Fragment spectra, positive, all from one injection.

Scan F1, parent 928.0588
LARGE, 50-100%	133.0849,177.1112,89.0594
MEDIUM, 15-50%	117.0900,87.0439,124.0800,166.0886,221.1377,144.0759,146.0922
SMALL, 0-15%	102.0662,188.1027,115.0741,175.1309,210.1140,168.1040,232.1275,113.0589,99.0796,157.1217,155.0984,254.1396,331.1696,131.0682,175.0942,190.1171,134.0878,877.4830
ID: Fragments with one fitting formula: 144.0759 C5H10N3O2+, 89.0594 C4H9O2+, 87.0439 C4H7O2+. Possible markers: 89.0594 (polyethylene glycol unit). Retention 476 s.

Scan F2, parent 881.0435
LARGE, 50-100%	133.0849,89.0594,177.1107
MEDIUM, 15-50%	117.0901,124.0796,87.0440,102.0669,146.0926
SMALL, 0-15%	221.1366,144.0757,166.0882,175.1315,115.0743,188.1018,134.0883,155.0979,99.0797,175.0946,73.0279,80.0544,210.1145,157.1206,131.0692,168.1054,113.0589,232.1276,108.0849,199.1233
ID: Fragments with one fitting formula: 144.0757 C5H10N3O2+, 89.0594 C4H9O2+, 87.0440 C4H7O2+, 73.0279 C3H5O2+. Possible markers: 89.0594 (polyethylene glycol unit). Retention 475 s.

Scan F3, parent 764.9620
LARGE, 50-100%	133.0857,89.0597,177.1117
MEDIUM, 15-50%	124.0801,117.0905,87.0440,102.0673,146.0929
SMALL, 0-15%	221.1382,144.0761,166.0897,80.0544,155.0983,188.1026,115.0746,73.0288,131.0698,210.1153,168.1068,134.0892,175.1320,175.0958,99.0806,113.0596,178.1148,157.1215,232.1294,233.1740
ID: Fragments with one fitting formula: 144.0761 C5H10N3O2+, 89.0597 C4H9O2+, 87.0440 C4H7O2+, 73.0288 C3H5O2+. Possible markers: 89.0597 (polyethylene glycol unit). Retention 474 s.

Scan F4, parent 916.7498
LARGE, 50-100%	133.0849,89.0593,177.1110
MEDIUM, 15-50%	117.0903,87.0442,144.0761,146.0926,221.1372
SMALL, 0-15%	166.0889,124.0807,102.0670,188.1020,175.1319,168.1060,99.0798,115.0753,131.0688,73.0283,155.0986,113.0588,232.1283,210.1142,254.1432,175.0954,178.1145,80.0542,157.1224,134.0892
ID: Fragments with one fitting formula: 89.0593 C4H9O2+, 87.0442 C4H7O2+, 73.0283 C3H5O2+. Possible markers: 89.0593 (polyethylene glycol unit). Retention 470 s.

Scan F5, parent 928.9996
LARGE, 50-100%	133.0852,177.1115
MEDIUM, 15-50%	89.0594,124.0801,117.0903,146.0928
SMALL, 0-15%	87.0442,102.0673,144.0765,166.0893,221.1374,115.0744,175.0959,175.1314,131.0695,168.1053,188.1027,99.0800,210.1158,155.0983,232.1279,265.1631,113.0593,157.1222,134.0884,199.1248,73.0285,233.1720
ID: Fragments with one fitting formula: 89.0594 C4H9O2+, 87.0442 C4H7O2+. Possible markers: 89.0594 (polyethylene glycol unit). Retention 470 s.

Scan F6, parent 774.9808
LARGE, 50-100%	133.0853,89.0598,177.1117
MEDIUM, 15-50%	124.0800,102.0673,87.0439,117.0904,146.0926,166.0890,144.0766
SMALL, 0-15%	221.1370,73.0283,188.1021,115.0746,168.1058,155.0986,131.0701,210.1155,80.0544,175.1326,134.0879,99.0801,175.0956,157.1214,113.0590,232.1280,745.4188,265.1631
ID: Fragments with one fitting formula: 89.0598 C4H9O2+, 87.0439 C4H7O2+, 73.0283 C3H5O2+. Possible markers: 89.0598 (polyethylene glycol unit). Retention 474 s.

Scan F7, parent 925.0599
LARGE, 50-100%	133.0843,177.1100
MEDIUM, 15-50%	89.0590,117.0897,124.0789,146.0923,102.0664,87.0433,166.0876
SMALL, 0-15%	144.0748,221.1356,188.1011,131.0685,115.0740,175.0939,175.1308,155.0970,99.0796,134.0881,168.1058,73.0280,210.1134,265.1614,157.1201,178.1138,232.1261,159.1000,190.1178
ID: Fragments with one fitting formula: 89.0590 C4H9O2+, 87.0433 C4H7O2+, 73.0280 C3H5O2+. Possible markers: 89.0590 (polyethylene glycol unit). Retention 473 s.

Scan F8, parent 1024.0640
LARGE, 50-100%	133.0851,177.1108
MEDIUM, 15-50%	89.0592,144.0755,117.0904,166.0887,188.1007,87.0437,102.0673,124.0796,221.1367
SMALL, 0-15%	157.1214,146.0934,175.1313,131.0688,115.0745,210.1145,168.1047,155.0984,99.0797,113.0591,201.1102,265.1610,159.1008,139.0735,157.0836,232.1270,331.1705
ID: Fragments with one fitting formula: 144.0755 C5H10N3O2+, 89.0592 C4H9O2+, 87.0437 C4H7O2+. Possible markers: 89.0592 (polyethylene glycol unit). Retention 476 s.

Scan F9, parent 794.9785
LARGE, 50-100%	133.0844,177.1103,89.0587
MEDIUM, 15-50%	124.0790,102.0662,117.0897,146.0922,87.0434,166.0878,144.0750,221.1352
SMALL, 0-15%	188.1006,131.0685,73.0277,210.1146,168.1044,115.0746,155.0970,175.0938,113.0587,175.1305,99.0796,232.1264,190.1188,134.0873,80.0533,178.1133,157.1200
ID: Fragments with one fitting formula: 89.0587 C4H9O2+, 87.0434 C4H7O2+, 73.0277 C3H5O2+. Possible markers: 89.0587 (polyethylene glycol unit). Retention 472 s.

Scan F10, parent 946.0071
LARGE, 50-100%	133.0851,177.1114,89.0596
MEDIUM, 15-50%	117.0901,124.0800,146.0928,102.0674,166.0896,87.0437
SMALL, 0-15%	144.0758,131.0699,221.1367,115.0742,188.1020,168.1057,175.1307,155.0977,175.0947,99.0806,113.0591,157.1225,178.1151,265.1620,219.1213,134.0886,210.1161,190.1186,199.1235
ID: Fragments with one fitting formula: 144.0758 C5H10N3O2+, 89.0596 C4H9O2+, 87.0437 C4H7O2+. Possible markers: 89.0596 (polyethylene glycol unit). Retention 470 s.

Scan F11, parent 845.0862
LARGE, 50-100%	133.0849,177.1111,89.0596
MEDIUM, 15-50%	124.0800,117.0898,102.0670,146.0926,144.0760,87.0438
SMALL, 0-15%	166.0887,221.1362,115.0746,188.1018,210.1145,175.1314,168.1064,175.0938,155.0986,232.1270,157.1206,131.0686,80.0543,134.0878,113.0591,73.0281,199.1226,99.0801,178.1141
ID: Fragments with one fitting formula: 144.0760 C5H10N3O2+, 89.0596 C4H9O2+, 87.0438 C4H7O2+, 73.0281 C3H5O2+. Possible markers: 89.0596 (polyethylene glycol unit). Retention 469 s.

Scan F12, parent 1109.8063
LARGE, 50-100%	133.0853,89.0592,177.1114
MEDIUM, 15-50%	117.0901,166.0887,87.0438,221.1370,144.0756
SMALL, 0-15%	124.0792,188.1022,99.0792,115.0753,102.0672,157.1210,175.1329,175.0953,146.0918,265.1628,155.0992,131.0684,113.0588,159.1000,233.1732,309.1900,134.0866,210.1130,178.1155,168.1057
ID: Fragments with one fitting formula: 144.0756 C5H10N3O2+, 89.0592 C4H9O2+, 87.0438 C4H7O2+. Possible markers: 89.0592 (polyethylene glycol unit). Retention 471 s.

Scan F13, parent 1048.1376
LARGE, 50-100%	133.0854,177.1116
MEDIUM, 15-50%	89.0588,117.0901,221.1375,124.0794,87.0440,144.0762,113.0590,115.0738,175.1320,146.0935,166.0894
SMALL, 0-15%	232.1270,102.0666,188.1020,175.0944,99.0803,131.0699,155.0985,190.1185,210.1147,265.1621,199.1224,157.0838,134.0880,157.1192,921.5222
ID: Fragments with one fitting formula: 89.0588 C4H9O2+, 87.0440 C4H7O2+. Possible markers: 89.0588 (polyethylene glycol unit). Retention 469 s.

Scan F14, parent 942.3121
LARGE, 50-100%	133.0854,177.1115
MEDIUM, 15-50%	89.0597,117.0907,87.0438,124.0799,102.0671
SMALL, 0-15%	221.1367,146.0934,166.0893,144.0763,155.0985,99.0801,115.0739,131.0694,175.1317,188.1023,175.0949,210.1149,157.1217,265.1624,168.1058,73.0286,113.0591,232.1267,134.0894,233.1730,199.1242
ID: Fragments with one fitting formula: 89.0597 C4H9O2+, 87.0438 C4H7O2+, 73.0286 C3H5O2+. Possible markers: 89.0597 (polyethylene glycol unit). Retention 471 s.

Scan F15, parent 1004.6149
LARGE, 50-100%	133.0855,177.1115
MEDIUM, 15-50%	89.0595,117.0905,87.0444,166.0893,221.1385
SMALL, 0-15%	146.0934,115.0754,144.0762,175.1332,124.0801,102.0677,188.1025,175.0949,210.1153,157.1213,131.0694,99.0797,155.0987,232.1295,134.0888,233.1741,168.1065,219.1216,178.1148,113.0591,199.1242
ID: Fragments with one fitting formula: 89.0595 C4H9O2+, 87.0444 C4H7O2+. Possible markers: 89.0595 (polyethylene glycol unit). Retention 475 s.

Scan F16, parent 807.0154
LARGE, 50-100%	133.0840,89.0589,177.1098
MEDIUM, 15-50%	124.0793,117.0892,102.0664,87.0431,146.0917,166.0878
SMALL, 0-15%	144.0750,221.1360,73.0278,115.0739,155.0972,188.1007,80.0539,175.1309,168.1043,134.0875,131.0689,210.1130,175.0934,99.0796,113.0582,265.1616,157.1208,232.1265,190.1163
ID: Fragments with one fitting formula: 146.0917 C5H12N3O2+, 89.0589 C4H9O2+, 87.0431 C4H7O2+, 73.0278 C3H5O2+. Possible markers: 89.0589 (polyethylene glycol unit). Retention 473 s.

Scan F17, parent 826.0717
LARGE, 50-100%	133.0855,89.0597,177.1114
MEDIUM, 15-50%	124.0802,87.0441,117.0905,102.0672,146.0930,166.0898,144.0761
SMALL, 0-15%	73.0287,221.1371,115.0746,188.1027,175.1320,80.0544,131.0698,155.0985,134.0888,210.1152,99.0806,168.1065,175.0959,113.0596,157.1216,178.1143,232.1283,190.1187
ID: Fragments with one fitting formula: 144.0761 C5H10N3O2+, 89.0597 C4H9O2+, 87.0441 C4H7O2+, 73.0287 C3H5O2+. Possible markers: 89.0597 (polyethylene glycol unit). Retention 474 s.

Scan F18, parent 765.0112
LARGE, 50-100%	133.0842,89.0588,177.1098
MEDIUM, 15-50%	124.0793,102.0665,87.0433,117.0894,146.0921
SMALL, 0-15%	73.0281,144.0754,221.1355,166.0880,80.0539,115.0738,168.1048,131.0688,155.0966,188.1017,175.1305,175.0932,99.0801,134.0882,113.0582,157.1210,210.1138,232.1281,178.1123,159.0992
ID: Fragments with one fitting formula: 89.0588 C4H9O2+, 87.0433 C4H7O2+, 73.0281 C3H5O2+. Possible markers: 89.0588 (polyethylene glycol unit). Retention 472 s.

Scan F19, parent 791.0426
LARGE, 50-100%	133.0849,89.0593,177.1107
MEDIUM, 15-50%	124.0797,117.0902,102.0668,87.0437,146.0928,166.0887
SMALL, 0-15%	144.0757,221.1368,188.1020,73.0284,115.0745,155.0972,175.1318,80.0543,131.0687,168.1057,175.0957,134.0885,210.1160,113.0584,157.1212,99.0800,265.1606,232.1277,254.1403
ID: Fragments with one fitting formula: 144.0757 C5H10N3O2+, 89.0593 C4H9O2+, 87.0437 C4H7O2+, 73.0284 C3H5O2+. Possible markers: 89.0593 (polyethylene glycol unit). Retention 475 s.

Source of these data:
Sample origin: Homo sapiens
MS platform: maXis
Extract: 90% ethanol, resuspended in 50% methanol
Material: feces (swab extract)
Method: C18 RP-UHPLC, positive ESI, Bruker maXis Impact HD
Data set: feeding study
